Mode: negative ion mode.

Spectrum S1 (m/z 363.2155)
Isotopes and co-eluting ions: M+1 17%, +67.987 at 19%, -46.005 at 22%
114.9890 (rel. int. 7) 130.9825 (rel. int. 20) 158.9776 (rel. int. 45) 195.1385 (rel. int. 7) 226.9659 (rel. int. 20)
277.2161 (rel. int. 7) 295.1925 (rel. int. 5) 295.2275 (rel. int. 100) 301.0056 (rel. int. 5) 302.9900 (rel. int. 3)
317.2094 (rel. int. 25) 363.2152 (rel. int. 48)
The ion is C19H32NaO5-. This ion alone may not settle the call. Observed at 8.3 min. Energy setting: 40.

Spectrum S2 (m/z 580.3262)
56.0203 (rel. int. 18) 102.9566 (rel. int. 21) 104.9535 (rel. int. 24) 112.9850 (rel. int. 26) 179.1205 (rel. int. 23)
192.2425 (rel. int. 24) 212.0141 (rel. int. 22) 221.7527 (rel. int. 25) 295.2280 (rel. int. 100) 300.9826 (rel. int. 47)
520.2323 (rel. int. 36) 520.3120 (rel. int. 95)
Tentative composition C27H51NO10P-. This spectrum alone may not be enough to confirm it. Some main peaks are unassigned, so the spectrum may be mixed. The spectrum may be mixed. Observed at 8.5 min. Energy setting: 40.

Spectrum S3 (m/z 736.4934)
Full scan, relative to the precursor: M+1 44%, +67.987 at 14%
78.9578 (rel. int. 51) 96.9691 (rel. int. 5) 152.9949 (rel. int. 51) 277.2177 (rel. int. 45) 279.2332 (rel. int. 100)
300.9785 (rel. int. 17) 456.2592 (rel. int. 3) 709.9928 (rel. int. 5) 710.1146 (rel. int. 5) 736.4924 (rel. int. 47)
Tentative composition C41H71NO8P-. This scan alone may not settle the call. Observed at 8.3 min. Energy setting: 40.

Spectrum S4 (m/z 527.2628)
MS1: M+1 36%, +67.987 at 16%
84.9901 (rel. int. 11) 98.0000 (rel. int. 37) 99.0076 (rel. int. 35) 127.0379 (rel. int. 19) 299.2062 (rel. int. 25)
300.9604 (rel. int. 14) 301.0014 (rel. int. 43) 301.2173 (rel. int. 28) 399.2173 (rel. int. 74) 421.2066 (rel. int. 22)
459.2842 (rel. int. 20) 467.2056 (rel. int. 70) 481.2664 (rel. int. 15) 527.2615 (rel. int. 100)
Tentative composition C23H44O11P-. This ion alone may not settle the call. Observed at 8.8 min. Energy setting: 40.

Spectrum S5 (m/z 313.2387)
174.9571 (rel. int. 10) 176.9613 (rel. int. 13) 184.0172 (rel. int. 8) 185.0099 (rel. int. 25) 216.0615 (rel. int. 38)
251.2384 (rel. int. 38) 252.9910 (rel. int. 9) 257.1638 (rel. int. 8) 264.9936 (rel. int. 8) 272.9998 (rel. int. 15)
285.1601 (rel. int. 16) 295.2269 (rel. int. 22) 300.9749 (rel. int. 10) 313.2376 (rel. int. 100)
Tentative composition C18H33O4-. The spectrum may be mixed. Observed at 8.6 min. Energy setting: 40.

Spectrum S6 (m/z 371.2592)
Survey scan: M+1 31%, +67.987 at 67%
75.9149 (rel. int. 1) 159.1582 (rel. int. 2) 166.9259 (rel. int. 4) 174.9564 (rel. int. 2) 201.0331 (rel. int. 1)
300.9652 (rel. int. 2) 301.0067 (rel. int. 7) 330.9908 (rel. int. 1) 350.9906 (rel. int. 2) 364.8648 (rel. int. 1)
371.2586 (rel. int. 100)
Tentative composition C24H35O3-. Observed at 8.5 min. Energy setting: 40.

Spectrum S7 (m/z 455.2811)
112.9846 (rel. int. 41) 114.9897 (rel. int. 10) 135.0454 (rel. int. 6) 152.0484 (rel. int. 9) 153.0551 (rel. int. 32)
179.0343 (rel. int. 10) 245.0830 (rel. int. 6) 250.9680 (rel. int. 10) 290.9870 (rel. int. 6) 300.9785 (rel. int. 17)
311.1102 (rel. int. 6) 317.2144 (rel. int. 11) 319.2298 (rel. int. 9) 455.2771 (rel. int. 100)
Tentative composition C28H39O5-. The spectrum may be mixed. Observed at 8.3 min. Energy setting: 40.

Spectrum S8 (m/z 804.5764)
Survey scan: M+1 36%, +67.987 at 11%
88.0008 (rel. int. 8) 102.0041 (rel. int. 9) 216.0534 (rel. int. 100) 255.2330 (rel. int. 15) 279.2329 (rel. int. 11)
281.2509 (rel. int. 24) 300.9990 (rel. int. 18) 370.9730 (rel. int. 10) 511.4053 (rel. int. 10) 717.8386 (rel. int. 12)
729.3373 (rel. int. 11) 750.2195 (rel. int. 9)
Probably PC 34:1, C42H82NO8P, as [M+HCOO]-. Observed at 8.8 min. Energy setting: 40.

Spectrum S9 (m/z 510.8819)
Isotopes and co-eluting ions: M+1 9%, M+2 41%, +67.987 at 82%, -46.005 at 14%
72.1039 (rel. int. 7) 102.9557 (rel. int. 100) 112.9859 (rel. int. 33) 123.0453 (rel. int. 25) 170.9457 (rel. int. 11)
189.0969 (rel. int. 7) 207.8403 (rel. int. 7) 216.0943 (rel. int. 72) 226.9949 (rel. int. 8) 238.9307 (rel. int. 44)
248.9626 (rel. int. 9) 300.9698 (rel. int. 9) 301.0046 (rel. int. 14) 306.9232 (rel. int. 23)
Reads as inorganic or metal-containing ion. (p = 0.80). Observed at 8.4 min. Energy setting: 40.

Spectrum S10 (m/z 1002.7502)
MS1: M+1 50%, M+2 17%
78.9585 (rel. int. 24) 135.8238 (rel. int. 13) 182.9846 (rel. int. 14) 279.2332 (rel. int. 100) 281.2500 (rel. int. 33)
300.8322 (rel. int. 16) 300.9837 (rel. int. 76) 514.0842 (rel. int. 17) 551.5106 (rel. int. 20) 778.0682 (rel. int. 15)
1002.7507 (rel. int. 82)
Tentative composition C59H105NO9P-. This scan alone may not settle the call. Observed at 8.6 min. Energy setting: 40.

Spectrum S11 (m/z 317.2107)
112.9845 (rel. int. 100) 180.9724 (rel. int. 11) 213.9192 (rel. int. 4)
Tentative composition C18H30NaO3-. This ion alone may not settle the call. Some main peaks are unassigned, so the spectrum may be mixed. The spectrum may be mixed. Observed at 8.4 min. Energy setting: 40.

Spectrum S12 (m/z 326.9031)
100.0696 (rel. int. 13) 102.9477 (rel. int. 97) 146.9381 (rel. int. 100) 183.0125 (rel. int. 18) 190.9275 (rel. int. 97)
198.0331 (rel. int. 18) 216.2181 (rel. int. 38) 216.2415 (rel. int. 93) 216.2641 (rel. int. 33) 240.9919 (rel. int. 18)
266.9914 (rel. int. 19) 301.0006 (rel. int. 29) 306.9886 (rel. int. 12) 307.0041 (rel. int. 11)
Reads as inorganic or metal-containing ion. (p = 0.80) The spectrum may be mixed. Observed at 8.4 min. Energy setting: 40.

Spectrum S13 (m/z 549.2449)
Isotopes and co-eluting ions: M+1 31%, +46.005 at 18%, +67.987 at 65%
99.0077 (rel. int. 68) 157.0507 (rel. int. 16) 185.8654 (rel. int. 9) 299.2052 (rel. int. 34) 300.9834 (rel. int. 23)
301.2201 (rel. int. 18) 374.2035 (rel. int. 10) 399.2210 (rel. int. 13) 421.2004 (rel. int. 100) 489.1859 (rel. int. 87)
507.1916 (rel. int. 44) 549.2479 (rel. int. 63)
Unassigned. Observed at 8.8 min. Energy setting: 40.

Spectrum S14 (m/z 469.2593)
96.9598 (rel. int. 9) 112.9847 (rel. int. 42) 134.0378 (rel. int. 23) 135.0454 (rel. int. 9) 160.0158 (rel. int. 41)
175.0391 (rel. int. 100)[C10H7O3-] 180.9729 (rel. int. 9) 193.0523 (rel. int. 16) 214.1323 (rel. int. 16) 214.1569 (rel. int. 89)
248.9634 (rel. int. 12) 265.1518 (rel. int. 9) 301.0038 (rel. int. 23) 469.2576 (rel. int. 75)[precursor]
Tentative composition C28H37O6-. (p = 0.64) The spectrum may be mixed. Observed at 8.5 min. Energy setting: 40.

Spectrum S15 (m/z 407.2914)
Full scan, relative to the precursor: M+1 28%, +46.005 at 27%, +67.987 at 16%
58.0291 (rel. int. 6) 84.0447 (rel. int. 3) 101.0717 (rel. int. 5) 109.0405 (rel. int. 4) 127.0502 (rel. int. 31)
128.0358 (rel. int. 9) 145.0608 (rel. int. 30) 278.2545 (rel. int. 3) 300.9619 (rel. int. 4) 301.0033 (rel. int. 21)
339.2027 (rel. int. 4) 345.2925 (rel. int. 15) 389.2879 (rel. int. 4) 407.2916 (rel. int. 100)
No annotation. Observed at 8.7 min. Energy setting: 40.

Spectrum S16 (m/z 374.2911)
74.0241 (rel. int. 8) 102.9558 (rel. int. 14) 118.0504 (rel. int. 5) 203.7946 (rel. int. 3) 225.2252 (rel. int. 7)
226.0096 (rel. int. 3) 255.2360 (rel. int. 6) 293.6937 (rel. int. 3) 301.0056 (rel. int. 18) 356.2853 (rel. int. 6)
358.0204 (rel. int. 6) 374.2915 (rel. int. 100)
Not annotated. The spectrum may be mixed. Observed at 8.5 min. Energy setting: 40.

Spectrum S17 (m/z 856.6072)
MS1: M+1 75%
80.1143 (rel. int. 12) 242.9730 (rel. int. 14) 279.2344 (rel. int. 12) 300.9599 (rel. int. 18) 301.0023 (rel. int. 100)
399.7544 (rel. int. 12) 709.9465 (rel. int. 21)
Tentative composition C47H87NO10P-. Observed at 8.6 min. Energy setting: 40.

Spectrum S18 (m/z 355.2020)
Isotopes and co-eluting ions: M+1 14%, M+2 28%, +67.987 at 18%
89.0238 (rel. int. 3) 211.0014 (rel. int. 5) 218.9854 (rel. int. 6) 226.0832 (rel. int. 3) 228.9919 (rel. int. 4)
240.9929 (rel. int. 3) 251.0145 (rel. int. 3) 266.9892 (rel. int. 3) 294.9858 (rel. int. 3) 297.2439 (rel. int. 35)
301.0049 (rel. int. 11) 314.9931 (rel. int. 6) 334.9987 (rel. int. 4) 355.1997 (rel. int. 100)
No annotation. Observed at 8.3 min. Energy setting: 40.

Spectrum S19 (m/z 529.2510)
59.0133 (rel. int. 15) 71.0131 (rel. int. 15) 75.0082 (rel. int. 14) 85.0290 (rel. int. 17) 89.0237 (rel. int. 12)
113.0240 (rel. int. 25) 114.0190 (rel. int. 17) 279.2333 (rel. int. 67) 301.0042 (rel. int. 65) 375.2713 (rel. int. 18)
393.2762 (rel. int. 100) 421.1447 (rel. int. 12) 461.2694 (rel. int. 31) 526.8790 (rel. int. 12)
Unassigned. The spectrum may be mixed. Observed at 8.7 min. Energy setting: 40.

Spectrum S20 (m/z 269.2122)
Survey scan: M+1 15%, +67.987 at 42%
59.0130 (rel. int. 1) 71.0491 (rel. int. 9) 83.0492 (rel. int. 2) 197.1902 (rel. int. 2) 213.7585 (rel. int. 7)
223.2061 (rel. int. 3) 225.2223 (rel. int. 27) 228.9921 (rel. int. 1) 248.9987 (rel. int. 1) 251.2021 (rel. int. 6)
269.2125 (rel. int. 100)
Losses from the precursor: CH2O2 to 223.2061. Observed at 8.7 min. Energy setting: 40.

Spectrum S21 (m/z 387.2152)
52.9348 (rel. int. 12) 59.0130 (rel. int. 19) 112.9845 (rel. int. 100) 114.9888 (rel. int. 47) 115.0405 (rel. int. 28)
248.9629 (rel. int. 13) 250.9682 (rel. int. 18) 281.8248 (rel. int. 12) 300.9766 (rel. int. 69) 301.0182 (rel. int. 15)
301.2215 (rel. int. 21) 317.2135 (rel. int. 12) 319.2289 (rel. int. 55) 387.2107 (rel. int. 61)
Tentative composition C21H32NaO5-. This ion alone may not settle the call. The spectrum may be mixed. Observed at 8.4 min. Energy setting: 40.

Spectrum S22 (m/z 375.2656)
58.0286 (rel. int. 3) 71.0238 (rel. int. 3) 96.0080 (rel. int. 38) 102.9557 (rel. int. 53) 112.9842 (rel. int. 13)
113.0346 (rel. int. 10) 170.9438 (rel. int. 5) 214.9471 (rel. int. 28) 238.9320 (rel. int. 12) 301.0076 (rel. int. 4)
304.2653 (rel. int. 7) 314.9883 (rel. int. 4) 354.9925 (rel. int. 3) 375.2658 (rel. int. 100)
No annotation. The spectrum may be mixed. Observed at 8.7 min. Energy setting: 40.

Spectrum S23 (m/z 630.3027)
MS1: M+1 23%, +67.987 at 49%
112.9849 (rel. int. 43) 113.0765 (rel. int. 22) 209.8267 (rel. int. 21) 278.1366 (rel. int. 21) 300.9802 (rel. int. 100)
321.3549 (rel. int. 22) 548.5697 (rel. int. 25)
Tentative composition C28H50NNaO11P-. This ion alone may not settle the call. Observed at 8.8 min. Energy setting: 40.

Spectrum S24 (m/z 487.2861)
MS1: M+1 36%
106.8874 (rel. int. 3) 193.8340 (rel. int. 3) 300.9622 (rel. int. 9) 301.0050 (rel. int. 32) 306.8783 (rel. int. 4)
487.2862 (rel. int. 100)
Tentative composition C22H45O9S-. The selected precursor is its M+2 isotope peak. Observed at 8.7 min. Energy setting: 40.

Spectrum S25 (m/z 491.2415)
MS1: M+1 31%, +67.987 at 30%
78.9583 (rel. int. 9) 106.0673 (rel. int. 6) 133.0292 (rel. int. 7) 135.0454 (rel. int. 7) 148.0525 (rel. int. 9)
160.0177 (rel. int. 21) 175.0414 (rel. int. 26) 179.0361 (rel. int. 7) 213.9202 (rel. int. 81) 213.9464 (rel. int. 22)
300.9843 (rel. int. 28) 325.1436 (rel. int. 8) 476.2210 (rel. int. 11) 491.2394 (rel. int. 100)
Tentative composition C23H40O9P-. This ion alone may not settle the call. Observed at 8.6 min. Energy setting: 40.

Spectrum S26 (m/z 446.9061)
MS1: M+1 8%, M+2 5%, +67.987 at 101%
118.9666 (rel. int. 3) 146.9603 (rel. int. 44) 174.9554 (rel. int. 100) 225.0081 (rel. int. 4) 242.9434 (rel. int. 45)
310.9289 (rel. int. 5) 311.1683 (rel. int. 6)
Reads as inorganic or metal-containing ion. (p = 0.80). Observed at 8.4 min. Energy setting: 40.

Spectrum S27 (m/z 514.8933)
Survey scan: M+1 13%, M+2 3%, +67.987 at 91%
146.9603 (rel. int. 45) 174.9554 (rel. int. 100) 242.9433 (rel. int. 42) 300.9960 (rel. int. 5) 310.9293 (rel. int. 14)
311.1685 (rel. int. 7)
Reads as inorganic or metal-containing ion. This scan alone may not settle the call. (p = 0.78). Observed at 8.4 min. Energy setting: 40.

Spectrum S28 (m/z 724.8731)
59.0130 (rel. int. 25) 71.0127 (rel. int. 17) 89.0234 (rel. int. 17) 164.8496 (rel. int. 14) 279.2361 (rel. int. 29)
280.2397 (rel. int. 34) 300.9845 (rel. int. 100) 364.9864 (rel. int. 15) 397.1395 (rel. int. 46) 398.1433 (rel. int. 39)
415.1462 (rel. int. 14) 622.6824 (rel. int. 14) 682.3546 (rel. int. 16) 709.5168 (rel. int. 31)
No annotation. The spectrum may be mixed. Observed at 8.7 min. Energy setting: 40.

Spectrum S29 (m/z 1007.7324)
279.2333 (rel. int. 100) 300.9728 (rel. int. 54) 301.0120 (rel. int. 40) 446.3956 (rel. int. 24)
Tentative composition C58H104O11P-. Observed at 8.6 min. Energy setting: 40.

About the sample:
Sample origin: Triticum aestivum
Instrument: Thermo Q Exactive HF-X Orbitrap
Material: grain
Strain: Zhoumai 22
Extract: 80% methanol
Method: negative polarity, C18
This injection: chromatography: Reversed phase; Thermo Hypersil GOLD C18 (100 x 2.1mm, 1.9um); cultivar: ZM22
Data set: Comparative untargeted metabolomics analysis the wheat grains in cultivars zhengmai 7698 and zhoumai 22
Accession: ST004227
